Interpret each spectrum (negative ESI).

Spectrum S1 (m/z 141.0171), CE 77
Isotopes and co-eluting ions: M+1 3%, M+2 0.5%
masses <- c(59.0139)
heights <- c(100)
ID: Tentative composition C4H6NaO4-. Another ion of the same compound would help confirm this. RT 6.5 min.
Peak formulas, by exact mass: 59.0139 C2H3O2- (loss of C2H3NaO2)

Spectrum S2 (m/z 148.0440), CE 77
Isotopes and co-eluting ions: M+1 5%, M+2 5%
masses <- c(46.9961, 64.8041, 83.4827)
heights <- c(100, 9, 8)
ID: [M-H]- of C5H11NO2S; best candidate, uncertain: Methionine, CSCCC(N)C(=O)O. This scan alone may not settle the call. RT 6.5 min.
Structure candidates for C5H11NO2S [M-H]-, most likely first: 0.55 Methionine, CSCCC(N)C(=O)O; 0.03 5-Mercapto-norvaline, NC(CCCS)C(=O)O; 0.42 not listed
Peak formulas, by exact mass: 46.9961 CH3S-

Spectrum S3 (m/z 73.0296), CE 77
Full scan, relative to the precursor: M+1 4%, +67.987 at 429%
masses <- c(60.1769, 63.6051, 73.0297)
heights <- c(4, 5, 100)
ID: Composition C3H5O2-; not identified further. This scan alone may not settle the call. RT 6.5 min.

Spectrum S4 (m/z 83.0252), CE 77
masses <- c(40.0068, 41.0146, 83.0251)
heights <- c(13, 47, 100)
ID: C3H3N2O-; most likely C3H4N2O as [M-H]-. No structure assigned. RT 6.5 min.
Structure candidates for C3H4N2O [M-H]-, most likely first: 0.45 N-cyanoacetamide, CC(=O)NC#N; 0.55 not listed

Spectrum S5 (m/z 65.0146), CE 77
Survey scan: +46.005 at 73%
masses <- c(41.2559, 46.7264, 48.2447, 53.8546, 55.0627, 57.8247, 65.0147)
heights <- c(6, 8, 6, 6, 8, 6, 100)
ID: Composition C3HN2-; not identified further. Another ion of the same compound would help confirm this. RT 6.5 min.

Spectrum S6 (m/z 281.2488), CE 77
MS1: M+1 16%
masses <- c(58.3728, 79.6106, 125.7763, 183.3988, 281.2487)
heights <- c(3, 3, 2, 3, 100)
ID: Composition C18H33O2-; not identified further. This scan alone may not settle the call. RT 6.5 min.

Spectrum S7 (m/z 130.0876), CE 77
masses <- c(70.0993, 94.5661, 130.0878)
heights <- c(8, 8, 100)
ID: Composition C6H12NO2-; not identified further. This scan alone may not settle the call. RT 6.5 min.

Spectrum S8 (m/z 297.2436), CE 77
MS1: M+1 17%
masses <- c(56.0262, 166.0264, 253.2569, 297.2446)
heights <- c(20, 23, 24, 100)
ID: C18H33O3-; most likely C18H34O3 as [M-H]-. No structure assigned. RT 6.5 min.

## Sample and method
Source: Escherichia coli
Instrument: Thermo Orbitrap Exploris 240
Preparation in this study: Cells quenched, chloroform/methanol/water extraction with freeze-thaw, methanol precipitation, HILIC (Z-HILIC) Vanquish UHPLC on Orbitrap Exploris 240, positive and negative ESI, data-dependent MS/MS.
Strain: clinical isolate
Dose: 4x MIC
Material: bacterial cell pellet
Time: 0 h
Project: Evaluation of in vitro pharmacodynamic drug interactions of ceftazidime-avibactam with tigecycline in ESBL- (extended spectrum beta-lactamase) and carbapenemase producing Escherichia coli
